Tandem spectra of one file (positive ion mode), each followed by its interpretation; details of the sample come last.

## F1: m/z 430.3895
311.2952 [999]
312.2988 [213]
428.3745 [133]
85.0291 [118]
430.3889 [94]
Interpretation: Ion formula probably C25H52NO4+. RT = 445 s.
Fragment ions: m/z 85.0291 C4H5O2+; m/z 311.2952 C20H39O2+; m/z 430.3889 C25H52NO4+ (precursor)
Possible structures for C25H52NO4 [M]+ (probability): bis(2-hydroxyethyl)-methyl-(2-octadecanoyloxyethyl)azanium, CCCCCCCCCCCCCCCCCC(=O)OCC[N+](C)(CCO)CCO, p=0.21; other, p=0.79

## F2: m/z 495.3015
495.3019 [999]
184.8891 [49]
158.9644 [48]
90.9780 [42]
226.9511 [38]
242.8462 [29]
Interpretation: Composition C29H45NaO3P+; not identified further. Another ion of the same compound would help confirm this. RT = 551 s

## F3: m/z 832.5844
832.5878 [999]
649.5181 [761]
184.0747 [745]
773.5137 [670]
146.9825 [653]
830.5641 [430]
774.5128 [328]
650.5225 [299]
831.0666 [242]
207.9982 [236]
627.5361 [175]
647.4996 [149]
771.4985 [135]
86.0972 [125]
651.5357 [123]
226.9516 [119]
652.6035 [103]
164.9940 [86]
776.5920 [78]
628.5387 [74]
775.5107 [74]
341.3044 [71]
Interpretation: Ion formula probably C46H84NNaO8P+. Class: Glycerophospholipids. RT = 563 s.
Fragment ions: m/z 86.0972 C5H12N+; m/z 146.9825 C2H5NaO4P+; m/z 207.9982 C3H8NNaO6P+; m/z 341.3044 C21H41O3+; m/z 773.5137 C43H75NaO8P+ loss of C3H9N; m/z 832.5878 C46H84NNaO8P+ (precursor)

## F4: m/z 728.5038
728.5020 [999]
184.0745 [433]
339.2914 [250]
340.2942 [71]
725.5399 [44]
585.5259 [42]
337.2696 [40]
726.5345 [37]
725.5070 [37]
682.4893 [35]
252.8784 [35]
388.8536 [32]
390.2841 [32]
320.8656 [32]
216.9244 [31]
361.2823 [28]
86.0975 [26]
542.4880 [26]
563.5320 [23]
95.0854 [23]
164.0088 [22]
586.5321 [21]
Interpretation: By mass alone: 95.0854 C7H11+, 86.0975 C5H12N+. No formula scored well. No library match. RT = 548 s

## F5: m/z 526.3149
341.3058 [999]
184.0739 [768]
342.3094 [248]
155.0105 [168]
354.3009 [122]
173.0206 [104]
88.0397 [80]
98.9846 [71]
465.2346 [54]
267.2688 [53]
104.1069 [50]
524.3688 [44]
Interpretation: A weak lead: LPS 18:0, C24H48NO9P, [M+H]+. RT = 418 s.
Fragment ions: m/z 88.0397 C3H6NO2+; m/z 98.9846 H4O4P+; m/z 104.1069 C5H14NO+; m/z 155.0105 C3H8O5P+; m/z 173.0206 C3H10O6P+; m/z 184.0739 C5H15NO4P+; m/z 267.2688 C18H35O+; m/z 341.3058 C21H41O3+; m/z 354.3009 C21H40NO3+

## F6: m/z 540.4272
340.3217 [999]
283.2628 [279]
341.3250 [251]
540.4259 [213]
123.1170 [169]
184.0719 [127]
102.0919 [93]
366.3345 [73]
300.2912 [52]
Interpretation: Ion C31H58NO6+, likely [M+H]+ of C31H57NO6; structure open. Class: Fatty Acyls. RT = 438 s.
Fragment ions: m/z 102.0919 C5H12NO+; m/z 123.1170 C9H15+; m/z 283.2628 C18H35O2+; m/z 300.2912 C18H38NO2+; m/z 340.3217 C21H42NO2+; m/z 540.4259 C31H58NO6+ (precursor)
Possible structures for C31H57NO6 [M+H]+ (probability): CCCCCCCCCCCCCCCC(=O)OCCN1C(C)(C)CC(OC(=O)CCC(=O)O)CC1(C)C (in silico), p=0.23; other, p=0.77

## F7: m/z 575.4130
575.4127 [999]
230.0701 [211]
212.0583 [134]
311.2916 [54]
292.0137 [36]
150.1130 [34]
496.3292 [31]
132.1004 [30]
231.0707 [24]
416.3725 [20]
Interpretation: Ion formula probably C29H60NaO9+. Another ion of the same compound would help confirm this. RT = 454 s

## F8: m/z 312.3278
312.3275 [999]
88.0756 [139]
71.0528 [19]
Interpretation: Ion C20H42NO+, likely [M+H]+ of C20H41NO; structure open. RT = 528 s.
Fragment ions: m/z 88.0756 C4H10NO+; m/z 312.3275 C20H42NO+ (precursor)
Possible structures for C20H41NO [M+H]+ (probability): N-hexadecylbutanamide, CCCCCCCCCCCCCCCCNC(=O)CCC, p=0.46; other, p=0.54

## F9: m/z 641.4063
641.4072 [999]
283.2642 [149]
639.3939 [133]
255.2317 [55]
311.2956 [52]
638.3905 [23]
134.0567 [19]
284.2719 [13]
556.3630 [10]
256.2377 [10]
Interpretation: Ion formula probably C36H58NaO8+. A better scan would help confirm this. RT = 502 s.
Fragment ions: m/z 255.2317 C16H31O2+; m/z 283.2642 C18H35O2+; m/z 311.2956 C20H39O2+; m/z 641.4072 C36H58NaO8+ (precursor)

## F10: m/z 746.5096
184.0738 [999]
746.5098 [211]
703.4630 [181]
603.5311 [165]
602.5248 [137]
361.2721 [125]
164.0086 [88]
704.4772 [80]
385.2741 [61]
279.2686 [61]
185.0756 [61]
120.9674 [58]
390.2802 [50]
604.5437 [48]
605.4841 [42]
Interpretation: Ion formula probably C41H74NNaO7P+. RT = 513 s.
Fragment ions: m/z 164.0086 C2H8NNaO4P+; m/z 279.2686 C19H35O+; m/z 390.2802 C27H36NO+; m/z 603.5311 C37H72NaO4+; m/z 604.5437 C40H71NNaO+; m/z 746.5098 C41H74NNaO7P+ (precursor)

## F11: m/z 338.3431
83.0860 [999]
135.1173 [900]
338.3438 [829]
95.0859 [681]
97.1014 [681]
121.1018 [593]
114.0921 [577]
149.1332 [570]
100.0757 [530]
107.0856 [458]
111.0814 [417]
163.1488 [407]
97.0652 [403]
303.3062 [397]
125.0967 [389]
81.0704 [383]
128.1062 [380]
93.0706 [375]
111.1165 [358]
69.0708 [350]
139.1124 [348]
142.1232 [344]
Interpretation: Ion C22H44NO+, likely [M+H]+ of C22H43NO; structure open. Class: Fatty Acyls. RT = 549 s.
Fragment ions: m/z 69.0708 C5H9+; m/z 81.0704 C6H9+; m/z 83.0860 C6H11+; m/z 93.0706 C7H9+; m/z 95.0859 C7H11+; m/z 97.0652 C6H9O+; m/z 97.1014 C7H13+; m/z 100.0757 C5H10NO+; m/z 107.0856 C8H11+; m/z 111.0814 C7H11O+; m/z 111.1165 C8H15+; m/z 114.0921 C6H12NO+; m/z 121.1018 C9H13+; m/z 125.0967 C8H13O+; m/z 128.1062 C7H14NO+; m/z 135.1173 C10H15+; m/z 139.1124 C9H15O+; m/z 142.1232 C8H16NO+; m/z 149.1332 C11H17+; m/z 163.1488 C12H19+; m/z 303.3062 C22H39+ loss of H2O + NH3; m/z 338.3438 C22H44NO+ (precursor)

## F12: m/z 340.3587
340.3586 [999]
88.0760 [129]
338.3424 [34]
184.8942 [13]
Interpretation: Composition C22H46NO+; not identified further. A better scan would help confirm this. RT = 566 s.
Fragment ions: m/z 88.0760 C4H10NO+; m/z 340.3586 C22H46NO+ (precursor)
Possible structures for C22H45NO [M+H]+ (probability): Docosanamide, CCCCCCCCCCCCCCCCCCCCCC(N)=O, p=0.19; 4-octadecylmorpholine, CCCCCCCCCCCCCCCCCCN1CCOCC1, p=0.03; 4-(16-methylheptadecyl)morpholine, CC(C)CCCCCCCCCCCCCCCN1CCOCC1, p=0.03; other, p=0.75

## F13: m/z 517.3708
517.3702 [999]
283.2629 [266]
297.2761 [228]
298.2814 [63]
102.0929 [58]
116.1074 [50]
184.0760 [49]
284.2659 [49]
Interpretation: Ion formula probably C26H54NaO8+. Another ion of the same compound would help confirm this. RT = 432 s

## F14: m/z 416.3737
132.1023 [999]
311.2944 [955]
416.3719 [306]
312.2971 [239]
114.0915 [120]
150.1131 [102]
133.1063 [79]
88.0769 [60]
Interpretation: [M+H]+ of C24H49NO4; a weak lead is CCCCCCCCCCCCCCCCCC(=O)OCCN(CCO)CCO or something close to it. Class: Fatty Acyls. RT = 440 s.
Fragment ions: m/z 114.0915 C6H12NO+; m/z 132.1023 C6H14NO2+; m/z 150.1131 C6H16NO3+; m/z 311.2944 C20H39O2+; m/z 416.3719 C24H50NO4+ (precursor)
Possible structures for C24H49NO4 [M+H]+ (probability): CCCCCCCCCCCCCCCCCC(=O)OCCN(CCO)CCO, p=0.62; other, p=0.38

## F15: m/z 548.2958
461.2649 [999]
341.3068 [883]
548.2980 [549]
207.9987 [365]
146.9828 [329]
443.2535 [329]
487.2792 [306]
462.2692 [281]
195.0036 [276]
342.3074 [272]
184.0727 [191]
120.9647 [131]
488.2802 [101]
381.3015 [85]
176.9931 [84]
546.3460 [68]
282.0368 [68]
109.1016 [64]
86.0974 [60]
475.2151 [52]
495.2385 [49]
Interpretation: A weak lead: LPS 18:0, C24H48NO9P, [M+Na]+. RT = 418 s.
Fragment ions: m/z 86.0974 C5H12N+; m/z 109.1016 C8H13+; m/z 146.9828 C2H5NaO4P+; m/z 176.9931 C3H7NaO5P+; m/z 195.0036 C3H9NaO6P+; m/z 207.9987 C3H8NNaO6P+; m/z 341.3068 C21H41O3+; m/z 381.3015 C23H41O4+; m/z 487.2792 C23H45NaO7P+ loss of CH3NO2; m/z 548.2980 C24H48NNaO9P+ (precursor)

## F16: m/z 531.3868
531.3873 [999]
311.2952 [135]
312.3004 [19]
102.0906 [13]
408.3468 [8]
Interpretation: Ion C27H56NaO8+, likely [M+Na]+ of C27H56O8; structure open. Class: Organooxygen compounds. Another ion of the same compound would help confirm this. RT = 453 s.
Fragment ions: m/z 311.2952 C20H39O2+; m/z 531.3873 C27H56NaO8+ (precursor)

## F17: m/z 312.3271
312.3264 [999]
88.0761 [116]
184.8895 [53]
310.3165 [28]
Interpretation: Composition C20H42NO+; not identified further. A better scan would help confirm this. RT = 530 s.
Fragment ions: m/z 88.0761 C4H10NO+; m/z 312.3264 C20H42NO+ (precursor)

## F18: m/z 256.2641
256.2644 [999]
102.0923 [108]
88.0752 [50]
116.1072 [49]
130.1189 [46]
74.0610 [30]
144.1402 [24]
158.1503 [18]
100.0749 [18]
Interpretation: Ion C16H34NO+, likely [M+H]+ of C16H33NO; structure open. Class: Fatty Acyls. RT = 463 s.
Fragment ions: m/z 74.0610 C3H8NO+; m/z 88.0752 C4H10NO+; m/z 100.0749 C5H10NO+; m/z 102.0923 C5H12NO+; m/z 116.1072 C6H14NO+; m/z 256.2644 C16H34NO+ (precursor)
Possible structures for C16H33NO [M+H]+ (probability): Palmitamide, CCCCCCCCCCCCCCCC(N)=O, p=0.10; N,N-dimethyltetradecanamide, CCCCCCCCCCCCCC(=O)N(C)C, p=0.05; N-methylpentadecanamide, CCCCCCCCCCCCCCC(=O)NC, p=0.04; other, p=0.81

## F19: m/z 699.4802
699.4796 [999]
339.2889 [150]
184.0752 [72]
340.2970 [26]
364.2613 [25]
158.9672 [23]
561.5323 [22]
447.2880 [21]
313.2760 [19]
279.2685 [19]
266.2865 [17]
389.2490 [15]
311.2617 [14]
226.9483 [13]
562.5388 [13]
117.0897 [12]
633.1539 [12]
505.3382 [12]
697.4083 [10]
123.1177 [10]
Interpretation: Ion formula probably C38H69NO8P+. The selected precursor is its M+1 isotope peak. RT = 538 s

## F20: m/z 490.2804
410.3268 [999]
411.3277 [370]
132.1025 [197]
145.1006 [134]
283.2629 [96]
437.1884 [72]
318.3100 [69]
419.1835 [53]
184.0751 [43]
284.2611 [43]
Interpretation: Ion C22H45NNaO7S+, likely [M+Na]+ of C22H45NO7S; structure open. RT = 414 s.
Fragment ions: m/z 132.1025 C6H14NO2+; m/z 145.1006 C11H13+; m/z 184.0751 C12H10NO+; m/z 283.2629 C18H35O2+; m/z 410.3268 C22H45NNaO4+ loss of SO3
Possible structures for C22H45NO7S [M+Na]+ (probability): CCCCCCCCCCCCCCCC(=O)OCCN(CCO)CCOS(=O)(=O)O (in silico), p=0.20; other, p=0.80

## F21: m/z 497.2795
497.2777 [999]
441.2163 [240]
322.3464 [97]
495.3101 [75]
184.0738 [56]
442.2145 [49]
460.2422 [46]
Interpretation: [M+H]+ of C24H40N4O5S; best candidate, uncertain: Cc1c(C)c(S(=O)(=O)NC(N)=NCCCC(N)C(=O)OC(C)(C)C)c(C)c2c1OC(C)(C)CC2. A better scan would help confirm this. RT = 469 s.
Fragment ions: m/z 441.2163 C20H33N4O5S+ loss of C4H8; m/z 497.2777 C24H41N4O5S+ (precursor)
Possible structures for C24H40N4O5S [M+H]+ (probability): Cc1c(C)c(S(=O)(=O)NC(N)=NCCCC(N)C(=O)OC(C)(C)C)c(C)c2c1OC(C)(C)CC2, p=0.53; other, p=0.47

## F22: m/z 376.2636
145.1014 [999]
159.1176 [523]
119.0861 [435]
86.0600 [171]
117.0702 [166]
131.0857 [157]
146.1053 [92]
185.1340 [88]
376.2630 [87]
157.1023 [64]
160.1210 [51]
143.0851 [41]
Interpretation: Ion formula probably C26H34NO+. RT = 448 s.
Fragment ions: m/z 86.0600 C4H8NO+; m/z 117.0702 C9H9+; m/z 119.0861 C9H11+; m/z 131.0857 C10H11+; m/z 143.0851 C11H11+; m/z 145.1014 C11H13+; m/z 157.1023 C12H13+; m/z 159.1176 C12H15+; m/z 376.2630 C26H34NO+ (precursor)

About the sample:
Species: Mus musculus
Mass spectrometer: impact
Study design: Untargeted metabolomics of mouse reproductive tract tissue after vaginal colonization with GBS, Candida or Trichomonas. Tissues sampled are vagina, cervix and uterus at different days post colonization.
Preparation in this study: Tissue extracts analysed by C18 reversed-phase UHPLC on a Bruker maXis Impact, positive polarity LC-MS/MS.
Run details: material: vagina; treatment: Candida colonization; method: C18 RP-UHPLC positive maXis Impact
